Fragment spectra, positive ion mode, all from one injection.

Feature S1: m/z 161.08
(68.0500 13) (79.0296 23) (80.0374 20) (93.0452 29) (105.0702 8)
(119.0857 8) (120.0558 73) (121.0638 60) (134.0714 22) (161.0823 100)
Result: Low-mass fragments fit 93.0452 C5H5N2+, 79.0296 C4H3N2+, 68.0500 C4H6N+. It comes off at 10.6 min.

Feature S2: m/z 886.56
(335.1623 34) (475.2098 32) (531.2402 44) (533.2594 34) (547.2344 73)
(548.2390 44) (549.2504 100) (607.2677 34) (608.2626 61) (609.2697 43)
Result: Best ion formula, uncertain: C55H73N4O6+. The selected precursor is its M+1 isotope peak. It comes off at 10.5 min.

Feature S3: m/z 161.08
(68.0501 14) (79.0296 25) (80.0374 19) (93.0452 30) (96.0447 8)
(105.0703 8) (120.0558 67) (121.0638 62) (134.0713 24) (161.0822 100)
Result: Low-mass fragments fit 96.0447 C5H6NO+, 93.0452 C5H5N2+, 79.0296 C4H3N2+, 68.0501 C4H6N+. It comes off at 10.5 min.

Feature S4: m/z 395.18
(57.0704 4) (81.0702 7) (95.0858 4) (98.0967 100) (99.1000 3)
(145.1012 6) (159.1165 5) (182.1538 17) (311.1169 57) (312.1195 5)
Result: Low-mass fragments fit 159.1165 C12H15+, 145.1012 C11H13+, 98.0967 C6H12N+, 81.0702 C6H9+. It comes off at 10.6 min.

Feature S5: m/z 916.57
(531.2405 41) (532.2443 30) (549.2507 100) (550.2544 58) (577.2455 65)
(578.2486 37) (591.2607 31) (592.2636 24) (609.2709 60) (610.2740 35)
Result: No annotation. It comes off at 10.5 min.

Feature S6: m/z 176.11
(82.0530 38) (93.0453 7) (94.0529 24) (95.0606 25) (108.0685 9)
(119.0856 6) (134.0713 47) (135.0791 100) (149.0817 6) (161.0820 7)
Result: No annotation. It comes off at 10.4 min.

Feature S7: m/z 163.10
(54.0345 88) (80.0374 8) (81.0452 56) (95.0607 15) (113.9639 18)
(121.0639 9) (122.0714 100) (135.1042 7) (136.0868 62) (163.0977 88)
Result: Low-mass fragments fit 95.0607 C5H7N2+, 81.0452 C4H5N2+, 54.0345 C3H4N+. It comes off at 10.6 min.

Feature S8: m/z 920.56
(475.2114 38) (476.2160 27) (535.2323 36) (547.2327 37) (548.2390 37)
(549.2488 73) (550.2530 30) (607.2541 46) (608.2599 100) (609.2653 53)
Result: Ion C55H75N4O8+, likely [M+H]+ of C55H74N4O8; structure open. The selected precursor is its M+1 isotope peak. It comes off at 10.6 min.

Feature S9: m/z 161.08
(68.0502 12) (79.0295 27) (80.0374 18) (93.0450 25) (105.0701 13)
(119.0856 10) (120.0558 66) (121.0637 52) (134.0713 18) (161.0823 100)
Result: Low-mass fragments fit 93.0450 C5H5N2+, 79.0295 C4H3N2+, 68.0502 C4H6N+. It comes off at 10.4 min.

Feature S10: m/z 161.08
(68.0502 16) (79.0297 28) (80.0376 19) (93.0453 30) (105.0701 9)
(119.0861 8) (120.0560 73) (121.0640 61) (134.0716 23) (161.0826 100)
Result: Low-mass fragments fit 93.0453 C5H5N2+, 79.0297 C4H3N2+, 68.0502 C4H6N+. It comes off at 10.7 min.

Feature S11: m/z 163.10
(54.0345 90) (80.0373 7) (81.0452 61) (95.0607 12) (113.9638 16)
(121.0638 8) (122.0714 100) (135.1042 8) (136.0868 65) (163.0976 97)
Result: Low-mass fragments fit 95.0607 C5H7N2+, 81.0452 C4H5N2+, 54.0345 C3H4N+. It comes off at 10.7 min.

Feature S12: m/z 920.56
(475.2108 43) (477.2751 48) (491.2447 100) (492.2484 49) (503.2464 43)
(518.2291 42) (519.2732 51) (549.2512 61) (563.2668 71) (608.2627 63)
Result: Ion C55H75N4O8+, likely [M+H]+ of C55H74N4O8; structure open. The selected precursor is its M+1 isotope peak. It comes off at 10.5 min.

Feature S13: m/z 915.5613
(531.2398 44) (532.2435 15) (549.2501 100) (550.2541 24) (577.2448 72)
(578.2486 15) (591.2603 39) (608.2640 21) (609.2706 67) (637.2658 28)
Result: Not annotated. It comes off at 10.5 min.

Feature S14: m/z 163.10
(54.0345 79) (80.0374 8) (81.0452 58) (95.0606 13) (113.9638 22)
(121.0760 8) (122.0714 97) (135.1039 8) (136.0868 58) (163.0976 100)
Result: Low-mass fragments fit 95.0606 C5H7N2+, 81.0452 C4H5N2+, 54.0345 C3H4N+. It comes off at 10.6 min.

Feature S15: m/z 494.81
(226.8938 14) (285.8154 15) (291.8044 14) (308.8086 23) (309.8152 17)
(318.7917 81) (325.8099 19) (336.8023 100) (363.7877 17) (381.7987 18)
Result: Likely inorganic or metal-containing ion. It comes off at 10.5 min.

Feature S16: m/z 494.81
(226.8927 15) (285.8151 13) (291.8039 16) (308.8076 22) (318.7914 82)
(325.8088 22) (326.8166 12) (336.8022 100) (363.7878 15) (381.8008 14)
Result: Likely inorganic or metal-containing ion. It comes off at 10.4 min.

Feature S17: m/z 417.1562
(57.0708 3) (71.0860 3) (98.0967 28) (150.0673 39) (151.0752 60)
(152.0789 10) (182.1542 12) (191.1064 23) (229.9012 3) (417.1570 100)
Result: Low-mass fragments fit 98.0967 C6H12N+, 71.0860 C5H11+. It comes off at 10.4 min.

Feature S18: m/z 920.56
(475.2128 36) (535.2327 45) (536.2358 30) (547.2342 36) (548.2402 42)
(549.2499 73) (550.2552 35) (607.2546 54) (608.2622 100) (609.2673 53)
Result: Ion C55H75N4O8+, likely [M+H]+ of C55H74N4O8; structure open. The selected precursor is its M+1 isotope peak. It comes off at 10.7 min.

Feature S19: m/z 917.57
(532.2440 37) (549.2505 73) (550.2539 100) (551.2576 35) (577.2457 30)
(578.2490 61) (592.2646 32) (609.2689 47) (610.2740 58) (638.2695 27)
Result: No annotation. It comes off at 10.6 min.

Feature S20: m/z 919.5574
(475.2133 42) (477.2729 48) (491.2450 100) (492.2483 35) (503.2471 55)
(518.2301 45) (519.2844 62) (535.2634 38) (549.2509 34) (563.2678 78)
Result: No annotation. It comes off at 10.5 min.

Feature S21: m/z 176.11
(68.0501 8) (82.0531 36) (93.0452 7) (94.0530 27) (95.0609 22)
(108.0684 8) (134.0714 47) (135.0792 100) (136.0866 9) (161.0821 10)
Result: Unknown. It comes off at 10.5 min.

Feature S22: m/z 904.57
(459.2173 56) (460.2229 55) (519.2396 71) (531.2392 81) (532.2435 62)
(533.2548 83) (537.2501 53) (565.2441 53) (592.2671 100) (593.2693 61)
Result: Ion C55H75N4O7+, likely [M+H]+ of C55H74N4O7; structure open. The selected precursor is its M+1 isotope peak. It comes off at 10.6 min.

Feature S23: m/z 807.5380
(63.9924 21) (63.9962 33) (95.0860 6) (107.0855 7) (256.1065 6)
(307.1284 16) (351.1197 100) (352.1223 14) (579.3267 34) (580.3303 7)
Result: Low-mass fragments fit 107.0855 C8H11+, 95.0860 C7H11+. It comes off at 10.5 min.

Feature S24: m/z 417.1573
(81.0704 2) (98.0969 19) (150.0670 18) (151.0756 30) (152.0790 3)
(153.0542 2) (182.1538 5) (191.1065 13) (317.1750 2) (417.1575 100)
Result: Low-mass fragments fit 98.0969 C6H12N+, 81.0704 C6H9+. It comes off at 10.5 min.

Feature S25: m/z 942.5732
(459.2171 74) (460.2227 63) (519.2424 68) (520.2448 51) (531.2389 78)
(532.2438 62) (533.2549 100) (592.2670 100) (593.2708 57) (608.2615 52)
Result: No confident match or formula. It comes off at 10.6 min.

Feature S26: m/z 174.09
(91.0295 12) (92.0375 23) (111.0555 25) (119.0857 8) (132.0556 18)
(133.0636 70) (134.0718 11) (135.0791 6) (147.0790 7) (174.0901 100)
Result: Low-mass fragments fit 132.0556 C7H6N3+, 119.0857 C9H11+. It comes off at 10.5 min.

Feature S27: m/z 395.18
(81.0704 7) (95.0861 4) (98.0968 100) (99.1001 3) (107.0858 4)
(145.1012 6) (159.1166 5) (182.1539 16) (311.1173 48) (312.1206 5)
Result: Low-mass fragments fit 145.1012 C11H13+, 98.0968 C6H12N+, 81.0704 C6H9+. It comes off at 10.4 min.

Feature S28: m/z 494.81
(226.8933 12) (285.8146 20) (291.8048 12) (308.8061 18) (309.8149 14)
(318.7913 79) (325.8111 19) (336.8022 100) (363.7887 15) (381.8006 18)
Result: Likely inorganic or metal-containing ion. It comes off at 10.6 min.

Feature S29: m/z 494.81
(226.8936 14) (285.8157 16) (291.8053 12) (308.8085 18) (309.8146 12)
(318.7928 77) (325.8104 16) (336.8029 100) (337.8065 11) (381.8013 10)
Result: Likely inorganic or metal-containing ion. It comes off at 10.7 min.

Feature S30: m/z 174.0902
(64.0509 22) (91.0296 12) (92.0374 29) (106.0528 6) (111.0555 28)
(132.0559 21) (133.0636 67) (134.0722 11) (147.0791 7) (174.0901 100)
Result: Low-mass fragments fit 132.0559 C7H6N3+. It comes off at 10.4 min.

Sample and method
Sample origin: Euphorbiaceae
Instrument: Q-Exactive Plus
Study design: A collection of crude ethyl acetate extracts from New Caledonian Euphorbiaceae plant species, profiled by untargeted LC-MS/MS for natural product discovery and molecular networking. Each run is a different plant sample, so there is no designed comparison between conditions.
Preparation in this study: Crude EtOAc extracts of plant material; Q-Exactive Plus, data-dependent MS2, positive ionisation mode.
Sample metadata: material: plant crude extract; extract: ethyl acetate; method: Q-Exactive Plus, ddMS2, positive mode; setting: New Caledonia
Project: New Caledonian Euphorbiaceae part1
Keywords: euphorbiaceae, new-caledonia
